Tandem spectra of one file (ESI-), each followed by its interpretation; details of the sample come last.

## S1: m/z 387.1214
61.9883(0.21)
99.0086(0.08) C4H3O3-
135.0452(0.08) C8H7O2-
147.0449(0.17) C9H7O2-
175.0398(0.13) C10H7O3-
177.1285(0.12) C12H17O-
179.1443(0.07) C12H19O-
191.1434(0.08) C13H19O-
203.1442(0.11) C14H19O-
205.1231(0.10) C13H17O2-
207.1391(0.23) C13H19O2-
218.1310(0.10) C14H18O2-•
219.1389(0.40) C14H19O2-
231.1385(0.18) C15H19O2-
235.1337(0.12) C14H19O3-
247.1336(0.64) C15H19O3-
251.1291(0.13) C14H19O4-
263.1282(0.35) C15H19O4-
291.1237(1.00) C16H19O5-
292.1270(0.10)
307.1539(0.08)
351.1453(0.17) C18H23O7-
Assignment: Ion formula probably C18H24ClO7-. Estimated probability 0.85. CE 27.5.

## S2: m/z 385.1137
59.0137(0.12) C2H3O2-
71.0139(0.05) C3H3O2-
89.0243(0.05) C3H5O3-
119.0137(0.04)
121.0293(0.06) C7H5O2-
147.0083(0.03)
149.0243(0.38) C8H5O3-
152.0114(0.05)
163.0401(0.06) C9H7O3-
164.0479(0.32) C9H8O3-•
175.0037(0.24)
179.0710(0.11) C10H11O3-
190.0271(0.73) C10H6O4-•
191.0312(0.04)
193.0140(0.13) C9H5O5-
205.0505(1.00) C11H9O4-
206.0540(0.07)
208.0375(0.32) C10H8O5-•
223.0611(0.95) C11H11O5-
224.0649(0.06)
247.0603(0.07)
385.1133(0.10) C17H21O10- precursor
Assignment: Likely formula C17H22O10 ([M-H]-, ion C17H21O10-). Likely class: Cinnamic acids and derivatives. Estimated probability 0.99. CE 27.5.
Structure candidates for C17H22O10 [M-H]-, most likely first: Sinapoylhexoside, COc1cc(C=CC(=O)OC2OC(CO)C(O)C(O)C2O)cc(OC)c1O 0.08; COc1cc(C=CC(=O)OC2C(CO)OC(O)C(O)C2O)cc(OC)c1O 0.03; COc1cc(C=CC(=O)OC2C(O)OC(CO)C(O)C2O)cc(OC)c1O (in silico) 0.03; something else 0.86

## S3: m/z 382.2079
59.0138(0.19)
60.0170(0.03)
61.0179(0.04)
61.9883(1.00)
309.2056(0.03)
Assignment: By mass alone: 59.0138 C2H3O2-. Candidate ion formulas, none certain: C16H32NO9-, score 0.79. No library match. CE 27.5.

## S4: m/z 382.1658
70.0297(0.04) C3H4NO-
121.0294(0.06) C7H5O2-
146.0368(0.04)
147.0325(0.05)
160.0405(0.05) C9H6NO2-
161.0477(0.03)
161.0608(0.02)
172.0399(0.02)
173.0480(0.07)
188.0715(0.05) C11H10NO2-
216.0663(1.00) C12H10NO3-
217.0696(0.07)
269.0817(0.04)
367.1422(0.08)
382.1656(0.66) C22H24NO5- precursor
Assignment: Likely formula C22H25NO5 ([M-H]-, ion C22H24NO5-). Estimated probability 0.79. CE 27.5.

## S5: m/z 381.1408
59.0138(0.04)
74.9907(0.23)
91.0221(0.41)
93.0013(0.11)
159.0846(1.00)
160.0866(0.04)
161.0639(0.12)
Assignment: Candidate ion formulas, none certain: C19H26ClN2O2S-, score 0.11. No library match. CE 27.5.

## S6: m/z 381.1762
59.0138(1.00) C2H3O2-
218.0218(0.04)
Assignment: Ion formula probably C16H29O10-. Estimated probability 0.79. CE 27.5.
Structure candidates for C16H30O10 [M-H]-, most likely first: CCCCOC1OC(C)C(OC2OC(CO)C(O)C(O)C2O)C(O)C1O 0.14; something else 0.86

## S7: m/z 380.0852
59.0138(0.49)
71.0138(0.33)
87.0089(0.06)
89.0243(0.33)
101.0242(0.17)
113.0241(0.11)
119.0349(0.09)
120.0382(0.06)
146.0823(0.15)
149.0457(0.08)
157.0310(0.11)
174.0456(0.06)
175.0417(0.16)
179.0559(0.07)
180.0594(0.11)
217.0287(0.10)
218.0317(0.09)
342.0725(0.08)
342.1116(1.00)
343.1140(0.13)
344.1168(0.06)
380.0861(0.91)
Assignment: By mass alone: 146.0823 C6H12NO3-, 113.0241 C5H5O3-, 101.0242 C4H5O3-, 89.0243 C3H5O3-, 87.0089 C3H3O3-, 71.0138 C3H3O2-, 59.0138 C2H3O2-. Often a marker: 89.0243 (lactate); isomers are possible. No formula scored well. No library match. CE 27.5.

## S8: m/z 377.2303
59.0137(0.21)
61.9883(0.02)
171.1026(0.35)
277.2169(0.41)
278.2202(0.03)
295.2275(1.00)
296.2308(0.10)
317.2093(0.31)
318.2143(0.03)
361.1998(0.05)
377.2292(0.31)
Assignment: Losses from the precursor: C2H4O2 to 317.2093. By mass alone: 171.1026 C9H15O3-, 59.0137 C2H3O2-. No formula scored well. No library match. CE 27.5.

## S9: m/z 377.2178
59.0138(1.00) C2H3O2-
61.9882(0.03)
211.1338(0.21) C12H19O3-
285.1692(0.02)
Assignment: Ion formula probably C18H33O8-. Estimated probability 0.53. CE 27.5.

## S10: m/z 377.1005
59.0138(1.00) C2H3O2-
61.9883(0.67)
71.0137(0.39) C3H3O2-
72.9933(0.08) C2HO3-
73.0296(0.11) C3H5O2-
85.0294(0.18) C4H5O2-
89.0245(0.31) C3H5O3-
96.0094(0.07)
96.9602(0.15)
101.0241(0.35) C4H5O3-
113.0246(0.16) C5H5O3-
116.0353(0.06)
119.0348(0.13) C4H7O4-
153.0922(0.23) C9H13O2-
161.0457(0.07) C6H9O5-
179.0559(0.12) C6H11O6-
197.0820(0.09) C10H13O4-
341.1106(0.18)
Assignment: Ion formula probably C16H22ClO8-. Estimated probability 0.51. CE 27.5.

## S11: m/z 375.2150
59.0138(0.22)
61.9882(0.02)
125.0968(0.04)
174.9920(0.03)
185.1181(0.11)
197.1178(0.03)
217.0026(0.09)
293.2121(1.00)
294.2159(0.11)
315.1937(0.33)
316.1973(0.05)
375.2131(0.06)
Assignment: Losses from the precursor: C2H4O2 to 315.1937. By mass alone: 59.0138 C2H3O2-. No formula scored well. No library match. CE 27.5.

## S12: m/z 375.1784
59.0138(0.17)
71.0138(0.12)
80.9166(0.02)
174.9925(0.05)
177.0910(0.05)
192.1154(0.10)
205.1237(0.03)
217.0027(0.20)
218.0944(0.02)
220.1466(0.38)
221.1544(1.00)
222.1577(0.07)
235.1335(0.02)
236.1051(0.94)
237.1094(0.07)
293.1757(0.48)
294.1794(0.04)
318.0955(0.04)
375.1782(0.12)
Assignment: By mass alone: 71.0138 C3H3O2-, 59.0138 C2H3O2-. No formula scored well. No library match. CE 27.5.

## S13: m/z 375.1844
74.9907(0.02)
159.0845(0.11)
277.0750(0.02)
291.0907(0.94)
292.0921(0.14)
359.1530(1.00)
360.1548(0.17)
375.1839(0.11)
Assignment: Candidate ion formulas, none certain: C18H31O6S-, score 0.18. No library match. CE 27.5.

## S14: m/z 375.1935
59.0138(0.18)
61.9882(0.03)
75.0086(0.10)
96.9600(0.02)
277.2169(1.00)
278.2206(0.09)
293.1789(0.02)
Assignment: Losses from the precursor: H3PO4 to 277.2169. By mass alone: 75.0086 C2H3O3-, 59.0138 C2H3O2-. No formula scored well. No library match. CE 27.5.

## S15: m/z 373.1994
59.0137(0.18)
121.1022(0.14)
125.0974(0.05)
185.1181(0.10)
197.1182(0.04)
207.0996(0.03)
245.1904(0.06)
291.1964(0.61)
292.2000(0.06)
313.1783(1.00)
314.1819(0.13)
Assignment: Losses from the precursor: C2H4O2 to 313.1783. By mass alone: 125.0974 C8H13O-, 121.1022 C9H13-, 59.0137 C2H3O2-. No formula scored well. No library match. CE 27.5.

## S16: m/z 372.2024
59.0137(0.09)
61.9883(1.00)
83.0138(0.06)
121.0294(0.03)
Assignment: Candidate ion formulas, none certain: C18H30NO7-, score 0.88. If C18H30NO7-: main product ions: 83.0138 C4H3O2-, 59.0137 C2H3O2-. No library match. CE 27.5.

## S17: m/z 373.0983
59.0138(0.11) C2H3O2-
61.9883(0.30)
71.0138(0.10) C3H3O2-
72.9932(0.09) C2HO3-
75.0086(0.09) C2H3O3-
85.0295(0.04) C4H5O2-
87.0087(0.07) C3H3O3-
89.0243(0.23) C3H5O3-
96.9601(0.06)
101.0241(0.04)
105.0192(0.14) C3H5O4-
110.0248(0.12)
125.0242(0.08) C6H5O3-
128.0355(0.07)
130.0876(0.13)
131.0348(0.06) C5H7O4-
139.0408(0.06) C7H7O3-
149.0454(1.00) C5H9O5-
153.0196(0.10) C7H5O4-
168.0419(0.04)
200.0560(0.04)
243.0613(0.18)
Assignment: Ion formula probably C12H21O13-. Estimated probability 0.57. CE 27.5.

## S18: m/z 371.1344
59.0138(1.00) C2H3O2-
Assignment: Ion formula probably C17H23O9-. Estimated probability 0.71. CE 27.5.

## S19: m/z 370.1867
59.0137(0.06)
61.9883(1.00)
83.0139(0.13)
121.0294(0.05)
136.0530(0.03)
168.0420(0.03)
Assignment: Candidate ion formulas, none certain: C18H28NO7-, score 0.87. If C18H28NO7-: assigned ions: 121.0294 C7H5O2-, 83.0139 C4H3O2-, 59.0137 C2H3O2-. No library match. CE 27.5.

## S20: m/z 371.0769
59.0138(0.05) C2H3O2-
61.9883(0.02)
83.0139(0.07) C4H3O2-
121.0295(1.00) C7H5O2-
122.0329(0.04)
136.0530(0.02)
179.0348(0.12) C9H7O4-
371.0766(0.16) C19H15O8- precursor
Assignment: Likely formula C19H16O8 ([M-H]-, ion C19H15O8-). Estimated probability 0.85. CE 27.5.

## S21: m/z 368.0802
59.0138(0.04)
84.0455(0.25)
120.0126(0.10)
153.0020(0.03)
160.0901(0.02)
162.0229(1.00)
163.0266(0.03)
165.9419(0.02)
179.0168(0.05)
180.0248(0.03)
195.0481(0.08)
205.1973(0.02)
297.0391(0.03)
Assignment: By mass alone: 84.0455 C4H6NO-. Candidate ion formulas, none certain: C16H18NO7S-, score 0.34. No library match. CE 27.5.

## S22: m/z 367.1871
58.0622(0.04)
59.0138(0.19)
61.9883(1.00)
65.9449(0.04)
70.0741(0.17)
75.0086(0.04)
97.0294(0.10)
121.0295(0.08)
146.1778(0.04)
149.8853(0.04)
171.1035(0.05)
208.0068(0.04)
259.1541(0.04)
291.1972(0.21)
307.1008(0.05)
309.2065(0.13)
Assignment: Candidate ion formulas, none certain: C18H27N2O6-, score 0.65. If C18H27N2O6-: peaks explained: 171.1035 C9H15O3-, 121.0295 C7H5O2-, 97.0294 C5H5O2-, 75.0086 C2H3O3-, 59.0138 C2H3O2-. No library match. CE 27.5.

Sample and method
Study organism: Erythrina variegata
Acquired on: Q Exactive
Study: Reference metabolome of Erythrina variegata, several tissues, redundant spectra removed
